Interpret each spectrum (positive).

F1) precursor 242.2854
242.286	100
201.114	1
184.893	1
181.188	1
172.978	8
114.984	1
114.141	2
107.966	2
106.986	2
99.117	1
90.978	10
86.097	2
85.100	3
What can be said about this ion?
Best ion formula, uncertain: C16H36N+. Retention time: 594 s.

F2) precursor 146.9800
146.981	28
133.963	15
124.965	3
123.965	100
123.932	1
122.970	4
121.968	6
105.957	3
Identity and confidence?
Reads as inorganic or metal-containing ion. Estimated probability 0.80. Retention time: 596 s.

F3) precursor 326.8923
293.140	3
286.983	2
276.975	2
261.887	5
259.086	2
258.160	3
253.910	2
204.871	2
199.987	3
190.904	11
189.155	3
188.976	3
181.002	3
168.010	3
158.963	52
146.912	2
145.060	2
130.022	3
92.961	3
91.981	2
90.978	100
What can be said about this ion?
Reads as inorganic or metal-containing ion. This scan alone may not settle the call. Estimated probability 0.52. Retention time: 593 s.

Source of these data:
Organism: Homo sapiens
MS platform: impact
Material: feces
Method: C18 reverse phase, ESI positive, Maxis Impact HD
Time: day 6
Clinical group: healthy
Extract: ethanol-water (9:1)
Study: Malawi Legume Study
Tags: Stool, metabolomics
